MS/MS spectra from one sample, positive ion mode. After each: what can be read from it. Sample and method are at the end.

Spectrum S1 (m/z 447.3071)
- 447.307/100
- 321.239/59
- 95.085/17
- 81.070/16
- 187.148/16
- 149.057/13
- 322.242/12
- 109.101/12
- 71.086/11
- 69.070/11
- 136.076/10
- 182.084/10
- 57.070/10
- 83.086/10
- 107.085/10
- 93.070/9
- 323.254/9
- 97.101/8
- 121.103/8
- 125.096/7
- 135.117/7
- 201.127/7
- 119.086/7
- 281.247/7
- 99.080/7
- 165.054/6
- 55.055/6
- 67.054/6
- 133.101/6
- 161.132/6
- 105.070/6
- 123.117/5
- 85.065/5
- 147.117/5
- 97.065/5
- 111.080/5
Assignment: Likely formula C25H44O5 ([M+Na]+, ion C25H44NaO5+). (p = 0.73). Elutes at 335 s.
Peaks:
m/z 447.307 C25H44NaO5+ precursor
m/z 323.254 C18H36NaO3+
m/z 321.239 C18H34NaO3+
m/z 201.127 C14H17O+
m/z 187.148 C14H19+
m/z 165.054 C9H9O3+
m/z 161.132 C12H17+
m/z 149.057 C7H10NaO2+
m/z 147.117 C11H15+
m/z 135.117 C10H15+
m/z 133.101 C10H13+
m/z 123.117 C9H15+
m/z 119.086 C9H11+
m/z 111.080 C7H11O+
m/z 109.101 C8H13+
m/z 107.085 C8H11+
m/z 105.070 C8H9+
m/z 99.080 C6H11O+
m/z 97.101 C7H13+
m/z 97.065 C6H9O+
m/z 95.085 C7H11+
m/z 93.070 C7H9+
m/z 85.065 C5H9O+
m/z 83.086 C6H11+
m/z 81.070 C6H9+
m/z 71.086 C5H11+
m/z 69.070 C5H9+
m/z 67.054 C5H7+
m/z 57.070 C4H9+
m/z 55.055 C4H7+

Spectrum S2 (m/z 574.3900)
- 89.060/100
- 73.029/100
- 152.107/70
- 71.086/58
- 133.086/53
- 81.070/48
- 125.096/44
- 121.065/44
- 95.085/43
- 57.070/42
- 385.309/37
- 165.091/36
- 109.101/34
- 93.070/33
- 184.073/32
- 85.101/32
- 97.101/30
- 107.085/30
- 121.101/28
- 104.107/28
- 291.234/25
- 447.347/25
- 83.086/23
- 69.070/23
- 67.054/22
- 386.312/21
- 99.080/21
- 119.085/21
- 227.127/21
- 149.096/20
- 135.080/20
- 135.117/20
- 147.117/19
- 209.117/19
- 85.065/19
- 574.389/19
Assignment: By mass alone: 147.117 C11H15+, 135.117 C10H15+, 119.085 C9H11+, 109.101 C8H13+, 107.085 C8H11+, 104.107 C5H14NO+, 97.101 C7H13+, 95.085 C7H11+, 93.070 C7H9+, 89.060 C4H9O2+, 85.101 C6H13+, 83.086 C6H11+, 81.070 C6H9+, 73.029 C3H5O2+, 71.086 C5H11+, 69.070 C5H9+, 67.054 C5H7+, 57.070 C4H9+. Often a marker: 104.107 (choline), 89.060 (polyethylene glycol unit); isomers are possible. Elutes at 330 s.

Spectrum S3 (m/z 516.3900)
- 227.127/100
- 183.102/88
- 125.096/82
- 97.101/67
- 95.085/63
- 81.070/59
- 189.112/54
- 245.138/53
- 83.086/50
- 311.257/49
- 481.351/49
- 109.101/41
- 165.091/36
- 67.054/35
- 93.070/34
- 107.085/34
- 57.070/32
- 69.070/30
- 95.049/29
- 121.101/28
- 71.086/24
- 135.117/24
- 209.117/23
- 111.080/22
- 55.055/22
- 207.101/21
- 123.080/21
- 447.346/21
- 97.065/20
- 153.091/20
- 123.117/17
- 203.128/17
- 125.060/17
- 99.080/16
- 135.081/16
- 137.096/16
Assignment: Tentative composition C28H54NO7+. Elutes at 335 s.
Peaks:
m/z 481.351 C28H49O6+ loss of H2O + NH3
m/z 311.257 C19H35O3+
m/z 245.138 C12H21O5+
m/z 227.127 C12H19O4+
m/z 209.117 C12H17O3+
m/z 207.101 C12H15O3+
m/z 203.128 C10H19O4+
m/z 189.112 C9H17O4+
m/z 183.102 C10H15O3+
m/z 165.091 C10H13O2+
m/z 153.091 C9H13O2+
m/z 137.096 C9H13O+
m/z 135.117 C10H15+
m/z 135.081 C9H11O+
m/z 125.060 C7H9O2+
m/z 123.117 C9H15+
m/z 111.080 C7H11O+
m/z 109.101 C8H13+
m/z 107.085 C8H11+
m/z 99.080 C6H11O+
m/z 97.101 C7H13+
m/z 97.065 C6H9O+
m/z 95.085 C7H11+
m/z 95.049 C6H7O+
m/z 93.070 C7H9+
m/z 83.086 C6H11+
m/z 81.070 C6H9+
m/z 71.086 C5H11+
m/z 69.070 C5H9+
m/z 67.054 C5H7+
m/z 57.070 C4H9+
m/z 55.055 C4H7+

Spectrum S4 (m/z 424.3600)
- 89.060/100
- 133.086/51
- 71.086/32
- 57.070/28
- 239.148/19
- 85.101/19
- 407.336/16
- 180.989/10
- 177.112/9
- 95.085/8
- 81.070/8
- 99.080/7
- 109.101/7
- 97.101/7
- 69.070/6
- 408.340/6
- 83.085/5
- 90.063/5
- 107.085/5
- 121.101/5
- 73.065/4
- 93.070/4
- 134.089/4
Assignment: [M+NH4]+ of C22H46O6; probably Laureth-5, CCCCCCCCCCCCOCCOCCOCCOCCOCCO or a near isomer. (p = 0.74). Elutes at 327 s.
Peaks:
m/z 407.336 C22H47O6+ loss of NH3
m/z 239.148 C10H23O6+
m/z 109.101 C8H13+
m/z 107.085 C8H11+
m/z 99.080 C6H11O+
m/z 97.101 C7H13+
m/z 95.085 C7H11+
m/z 93.070 C7H9+
m/z 85.101 C6H13+
m/z 83.085 C6H11+
m/z 81.070 C6H9+
m/z 73.065 C4H9O+
m/z 71.086 C5H11+
m/z 69.070 C5H9+
m/z 57.070 C4H9+
Candidates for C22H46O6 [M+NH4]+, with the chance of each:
Laureth-5, CCCCCCCCCCCCOCCOCCOCCOCCOCCO, p=74%
not listed, p=26%

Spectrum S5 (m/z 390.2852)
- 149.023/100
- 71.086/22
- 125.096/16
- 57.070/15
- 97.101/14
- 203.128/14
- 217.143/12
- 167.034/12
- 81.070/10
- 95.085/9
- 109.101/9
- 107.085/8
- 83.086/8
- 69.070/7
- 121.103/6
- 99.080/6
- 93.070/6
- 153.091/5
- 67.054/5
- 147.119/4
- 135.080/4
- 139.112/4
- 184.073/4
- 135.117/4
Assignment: Likely formula C20H36O6 ([M+NH4]+, ion C20H40NO6+). A better scan would help confirm this. (p = 0.74). Elutes at 325 s.
Peaks:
m/z 217.143 C11H21O4+
m/z 203.128 C10H19O4+
m/z 167.034 C8H7O4+
m/z 153.091 C9H13O2+
m/z 149.023 C8H5O3+
m/z 139.112 C9H15O+
m/z 135.117 C10H15+
m/z 135.080 C9H11O+
m/z 109.101 C8H13+
m/z 107.085 C8H11+
m/z 99.080 C6H11O+
m/z 97.101 C7H13+
m/z 95.085 C7H11+
m/z 93.070 C7H9+
m/z 83.086 C6H11+
m/z 81.070 C6H9+
m/z 71.086 C5H11+
m/z 69.070 C5H9+
m/z 67.054 C5H7+
m/z 57.070 C4H9+

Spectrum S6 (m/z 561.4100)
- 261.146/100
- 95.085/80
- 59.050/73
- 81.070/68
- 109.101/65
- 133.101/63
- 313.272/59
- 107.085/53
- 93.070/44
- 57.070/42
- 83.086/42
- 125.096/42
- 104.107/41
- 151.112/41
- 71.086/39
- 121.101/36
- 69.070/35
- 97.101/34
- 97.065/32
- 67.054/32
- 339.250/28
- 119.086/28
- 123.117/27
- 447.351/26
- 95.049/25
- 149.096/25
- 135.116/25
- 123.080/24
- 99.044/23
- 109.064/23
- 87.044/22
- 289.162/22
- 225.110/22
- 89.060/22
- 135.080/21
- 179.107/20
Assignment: Ranked ion formulas (unconfirmed): C29H57N2O8+, score 0.12. By mass alone: 135.116 C10H15+, 133.101 C10H13+, 123.117 C9H15+, 119.086 C9H11+, 109.101 C8H13+, 107.085 C8H11+, 104.107 C5H14NO+, 97.101 C7H13+, 95.085 C7H11+, 93.070 C7H9+, 89.060 C4H9O2+, 87.044 C4H7O2+, 83.086 C6H11+, 81.070 C6H9+, 71.086 C5H11+, 69.070 C5H9+, 67.054 C5H7+, 59.050 C3H7O+, 57.070 C4H9+. Often a marker: 104.107 (choline), 89.060 (polyethylene glycol unit); isomers are possible. Elutes at 337 s.

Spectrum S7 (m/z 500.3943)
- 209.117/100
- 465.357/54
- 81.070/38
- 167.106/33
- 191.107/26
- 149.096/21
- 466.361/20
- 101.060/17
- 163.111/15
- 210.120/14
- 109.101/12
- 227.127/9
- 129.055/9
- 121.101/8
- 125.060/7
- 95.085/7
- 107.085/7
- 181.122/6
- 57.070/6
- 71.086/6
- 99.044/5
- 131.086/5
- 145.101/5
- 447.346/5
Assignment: Likely formula C28H50O6 ([M+NH4]+, ion C28H54NO6+). A better scan would help confirm this. (p = 0.86). Elutes at 347 s.
Peaks:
m/z 465.357 C28H49O5+ loss of H2O + NH3
m/z 447.346 C28H47O4+ loss of 2 H2O + NH3
m/z 227.127 C12H19O4+
m/z 209.117 C12H17O3+
m/z 191.107 C12H15O2+
m/z 181.122 C11H17O2+
m/z 167.106 C10H15O2+
m/z 163.111 C11H15O+
m/z 145.101 C11H13+
m/z 131.086 C10H11+
m/z 129.055 C6H9O3+
m/z 125.060 C7H9O2+
m/z 109.101 C8H13+
m/z 107.085 C8H11+
m/z 101.060 C5H9O2+
m/z 99.044 C5H7O2+
m/z 95.085 C7H11+
m/z 81.070 C6H9+
m/z 71.086 C5H11+
m/z 57.070 C4H9+

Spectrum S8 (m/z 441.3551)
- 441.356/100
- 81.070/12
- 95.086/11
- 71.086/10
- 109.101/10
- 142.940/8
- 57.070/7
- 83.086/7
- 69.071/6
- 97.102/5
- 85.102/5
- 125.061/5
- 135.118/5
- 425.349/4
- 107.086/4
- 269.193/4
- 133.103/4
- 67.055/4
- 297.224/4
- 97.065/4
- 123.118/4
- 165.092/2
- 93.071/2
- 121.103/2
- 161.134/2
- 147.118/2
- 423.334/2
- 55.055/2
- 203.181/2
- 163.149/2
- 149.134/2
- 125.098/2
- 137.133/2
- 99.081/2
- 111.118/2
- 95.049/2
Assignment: Tentative composition C26H49O5+. (p = 0.63). Elutes at 351 s.
Peaks:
m/z 441.356 C26H49O5+ precursor
m/z 203.181 C15H23+
m/z 165.092 C10H13O2+
m/z 163.149 C12H19+
m/z 161.134 C12H17+
m/z 149.134 C11H17+
m/z 147.118 C11H15+
m/z 137.133 C10H17+
m/z 135.118 C10H15+
m/z 123.118 C9H15+
m/z 111.118 C8H15+
m/z 109.101 C8H13+
m/z 107.086 C8H11+
m/z 99.081 C6H11O+
m/z 97.102 C7H13+
m/z 97.065 C6H9O+
m/z 95.086 C7H11+
m/z 95.049 C6H7O+
m/z 93.071 C7H9+
m/z 85.102 C6H13+
m/z 83.086 C6H11+
m/z 81.070 C6H9+
m/z 71.086 C5H11+
m/z 69.071 C5H9+
m/z 67.055 C5H7+
m/z 57.070 C4H9+
m/z 55.055 C4H7+

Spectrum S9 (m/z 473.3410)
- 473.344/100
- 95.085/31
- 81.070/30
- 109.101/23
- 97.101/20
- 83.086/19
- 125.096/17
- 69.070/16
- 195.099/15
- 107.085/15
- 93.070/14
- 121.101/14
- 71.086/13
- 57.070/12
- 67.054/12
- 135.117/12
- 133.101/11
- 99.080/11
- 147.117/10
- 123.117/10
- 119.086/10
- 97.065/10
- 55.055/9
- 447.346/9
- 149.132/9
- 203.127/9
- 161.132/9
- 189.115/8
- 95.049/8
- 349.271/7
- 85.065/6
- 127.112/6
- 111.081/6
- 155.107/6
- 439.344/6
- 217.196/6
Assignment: Likely formula C24H50O7 ([M+Na]+, ion C24H50NaO7+). This ion alone may not settle the call. (p = 0.79). Elutes at 336 s.
Peaks:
m/z 473.344 C24H50NaO7+ precursor
m/z 349.271 C22H37O3+
m/z 217.196 C16H25+
m/z 203.127 C10H19O4+
m/z 161.132 C12H17+
m/z 155.107 C9H15O2+
m/z 149.132 C11H17+
m/z 147.117 C11H15+
m/z 135.117 C10H15+
m/z 133.101 C10H13+
m/z 127.112 C8H15O+
m/z 123.117 C9H15+
m/z 119.086 C9H11+
m/z 111.081 C7H11O+
m/z 109.101 C8H13+
m/z 107.085 C8H11+
m/z 99.080 C6H11O+
m/z 97.101 C7H13+
m/z 97.065 C6H9O+
m/z 95.085 C7H11+
m/z 95.049 C6H7O+
m/z 93.070 C7H9+
m/z 85.065 C5H9O+
m/z 83.086 C6H11+
m/z 81.070 C6H9+
m/z 71.086 C5H11+
m/z 69.070 C5H9+
m/z 67.054 C5H7+
m/z 57.070 C4H9+
m/z 55.055 C4H7+

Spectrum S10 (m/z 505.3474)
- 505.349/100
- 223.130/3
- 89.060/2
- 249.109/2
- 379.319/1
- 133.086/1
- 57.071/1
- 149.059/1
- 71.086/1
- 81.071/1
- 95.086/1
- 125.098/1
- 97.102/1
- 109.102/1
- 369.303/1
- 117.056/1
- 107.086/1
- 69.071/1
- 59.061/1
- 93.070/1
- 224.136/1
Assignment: Likely formula C28H50O6 ([M+Na]+, ion C28H50NaO6+). A better scan would help confirm this. (p = 0.84). Elutes at 348 s.
Peaks:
m/z 505.349 C28H50NaO6+ precursor
m/z 249.109 C12H18NaO4+
m/z 223.130 C11H20NaO3+
m/z 149.059 C9H9O2+
m/z 117.056 C5H9O3+
m/z 109.102 C8H13+
m/z 107.086 C8H11+
m/z 97.102 C7H13+
m/z 95.086 C7H11+
m/z 93.070 C7H9+
m/z 81.071 C6H9+
m/z 71.086 C5H11+
m/z 69.071 C5H9+
m/z 57.071 C4H9+

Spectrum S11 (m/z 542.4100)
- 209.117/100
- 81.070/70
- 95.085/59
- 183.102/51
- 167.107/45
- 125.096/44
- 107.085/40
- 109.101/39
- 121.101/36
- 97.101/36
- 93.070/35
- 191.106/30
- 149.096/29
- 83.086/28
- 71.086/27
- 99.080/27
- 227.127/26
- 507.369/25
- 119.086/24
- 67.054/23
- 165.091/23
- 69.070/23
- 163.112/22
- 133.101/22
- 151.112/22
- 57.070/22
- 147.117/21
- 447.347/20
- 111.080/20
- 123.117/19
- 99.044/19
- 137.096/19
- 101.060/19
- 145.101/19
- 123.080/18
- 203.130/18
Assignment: By mass alone: 147.117 C11H15+, 145.101 C11H13+, 133.101 C10H13+, 123.117 C9H15+, 119.086 C9H11+, 109.101 C8H13+, 107.085 C8H11+, 97.101 C7H13+, 95.085 C7H11+, 93.070 C7H9+, 83.086 C6H11+, 81.070 C6H9+, 71.086 C5H11+, 69.070 C5H9+, 67.054 C5H7+, 57.070 C4H9+. Elutes at 331 s.

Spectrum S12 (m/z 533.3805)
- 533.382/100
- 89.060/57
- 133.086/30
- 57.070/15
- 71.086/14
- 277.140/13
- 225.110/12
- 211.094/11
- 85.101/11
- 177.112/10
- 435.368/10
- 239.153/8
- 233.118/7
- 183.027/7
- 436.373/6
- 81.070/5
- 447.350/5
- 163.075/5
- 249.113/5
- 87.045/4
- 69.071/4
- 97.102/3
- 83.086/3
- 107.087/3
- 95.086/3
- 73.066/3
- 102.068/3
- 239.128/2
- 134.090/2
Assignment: Likely formula C30H54O6 ([M+Na]+, ion C30H54NaO6+). This ion alone may not settle the call. (p = 0.87). Elutes at 350 s.
Peaks:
m/z 533.382 C30H54NaO6+ precursor
m/z 447.350 C28H47O4+ loss of C2H7NaO2
m/z 435.368 C24H51O6+ loss of C6H3Na
m/z 277.140 C14H22NaO4+
m/z 249.113 C14H17O4+
m/z 239.128 C13H19O4+
m/z 233.118 C14H17O3+
m/z 225.110 C10H18NaO4+
m/z 211.094 C9H16NaO4+
m/z 183.027 C6H8NaO5+
m/z 163.075 C10H11O2+
m/z 107.087 C8H11+
m/z 97.102 C7H13+
m/z 95.086 C7H11+
m/z 87.045 C4H7O2+
m/z 85.101 C6H13+
m/z 83.086 C6H11+
m/z 81.070 C6H9+
m/z 73.066 C4H9O+
m/z 71.086 C5H11+
m/z 69.071 C5H9+
m/z 57.070 C4H9+

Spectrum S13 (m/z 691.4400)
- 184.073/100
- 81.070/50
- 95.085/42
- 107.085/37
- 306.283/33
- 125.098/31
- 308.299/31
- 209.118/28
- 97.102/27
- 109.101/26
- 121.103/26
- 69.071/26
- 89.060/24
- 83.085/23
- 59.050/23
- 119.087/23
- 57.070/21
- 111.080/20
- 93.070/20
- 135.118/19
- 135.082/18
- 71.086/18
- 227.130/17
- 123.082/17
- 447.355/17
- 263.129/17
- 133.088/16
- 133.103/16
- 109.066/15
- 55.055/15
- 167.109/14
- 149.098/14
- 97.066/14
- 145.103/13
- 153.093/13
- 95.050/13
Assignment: By mass alone: 109.101 C8H13+, 109.066 C7H9O+, 107.085 C8H11+, 97.102 C7H13+, 97.066 C6H9O+, 95.085 C7H11+, 93.070 C7H9+, 89.060 C4H9O2+, 83.085 C6H11+, 81.070 C6H9+, 71.086 C5H11+, 69.071 C5H9+, 59.050 C3H7O+, 57.070 C4H9+, 55.055 C4H7+. Often a marker: 89.060 (polyethylene glycol unit); isomers are possible. Elutes at 337 s.

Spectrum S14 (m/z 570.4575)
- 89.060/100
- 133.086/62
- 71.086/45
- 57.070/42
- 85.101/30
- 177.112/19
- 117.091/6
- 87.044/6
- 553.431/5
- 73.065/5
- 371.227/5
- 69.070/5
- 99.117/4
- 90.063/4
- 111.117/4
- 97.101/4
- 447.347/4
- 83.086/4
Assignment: Tentatively CCCCCCCCCCCCCOCCOCCOCCOCCOCCOCCOCCOCCO or a related isomer (C29H60O9, [M+NH4]+). (p = 0.52). Elutes at 325 s.
Peaks:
m/z 553.431 C29H61O9+ loss of NH3
m/z 371.227 C16H35O9+
m/z 177.112 C8H17O4+
m/z 133.086 C6H13O3+
m/z 117.091 C6H13O2+
m/z 111.117 C8H15+
m/z 99.117 C7H15+
m/z 97.101 C7H13+
m/z 89.060 C4H9O2+
m/z 87.044 C4H7O2+
m/z 85.101 C6H13+
m/z 83.086 C6H11+
m/z 73.065 C4H9O+
m/z 71.086 C5H11+
m/z 69.070 C5H9+
m/z 57.070 C4H9+
Candidates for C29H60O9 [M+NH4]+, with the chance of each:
CCCCCCCCCCCCCOCCOCCOCCOCCOCCOCCOCCOCCO, p=41%
CC(C)CCCCCCCCCCOCCOCCOCCOCCOCCOCCOCCOCCO, p=10%
not listed, p=49%

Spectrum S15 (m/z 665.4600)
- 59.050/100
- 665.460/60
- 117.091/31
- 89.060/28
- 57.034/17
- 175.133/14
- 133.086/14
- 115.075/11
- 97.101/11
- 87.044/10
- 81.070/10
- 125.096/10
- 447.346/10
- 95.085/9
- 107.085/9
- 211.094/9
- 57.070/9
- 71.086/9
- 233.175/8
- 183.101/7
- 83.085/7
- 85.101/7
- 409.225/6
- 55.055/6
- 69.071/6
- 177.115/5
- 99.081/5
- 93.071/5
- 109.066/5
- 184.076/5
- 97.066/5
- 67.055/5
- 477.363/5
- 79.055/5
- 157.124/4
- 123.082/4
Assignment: Likely formula C36H66O9 ([M+Na]+, ion C36H66NaO9+). (p = 0.87). Elutes at 350 s.
Peaks:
m/z 665.460 C36H66NaO9+ precursor
m/z 233.175 C12H25O4+
m/z 211.094 C9H16NaO4+
m/z 183.101 C10H15O3+
m/z 175.133 C9H19O3+
m/z 117.091 C6H13O2+
m/z 115.075 C6H11O2+
m/z 109.066 C7H9O+
m/z 107.085 C8H11+
m/z 99.081 C6H11O+
m/z 97.101 C7H13+
m/z 97.066 C6H9O+
m/z 95.085 C7H11+
m/z 93.071 C7H9+
m/z 87.044 C4H7O2+
m/z 85.101 C6H13+
m/z 83.085 C6H11+
m/z 81.070 C6H9+
m/z 79.055 C6H7+
m/z 71.086 C5H11+
m/z 69.071 C5H9+
m/z 67.055 C5H7+
m/z 59.050 C3H7O+
m/z 57.070 C4H9+
m/z 57.034 C3H5O+
m/z 55.055 C4H7+

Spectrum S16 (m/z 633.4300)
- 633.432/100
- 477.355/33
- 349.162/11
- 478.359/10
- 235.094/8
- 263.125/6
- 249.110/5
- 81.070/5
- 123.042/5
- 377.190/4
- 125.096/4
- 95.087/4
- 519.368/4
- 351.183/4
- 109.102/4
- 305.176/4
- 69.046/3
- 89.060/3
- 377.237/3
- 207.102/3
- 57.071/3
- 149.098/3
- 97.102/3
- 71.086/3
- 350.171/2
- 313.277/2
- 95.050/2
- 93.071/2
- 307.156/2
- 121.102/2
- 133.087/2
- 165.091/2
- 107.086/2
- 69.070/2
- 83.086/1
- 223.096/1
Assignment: By mass alone: 109.102 C8H13+, 107.086 C8H11+, 97.102 C7H13+, 95.087 C7H11+, 93.071 C7H9+, 89.060 C4H9O2+, 81.070 C6H9+, 71.086 C5H11+, 69.046 C3H5N2+, 57.071 C4H9+. Elutes at 352 s.

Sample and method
Organism or sample type: Homo sapiens
Mass spectrometer: Q Exactive
Preparation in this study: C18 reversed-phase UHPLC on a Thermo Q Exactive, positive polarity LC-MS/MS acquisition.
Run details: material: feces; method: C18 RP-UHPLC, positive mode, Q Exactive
Study: ONR HumanStudy
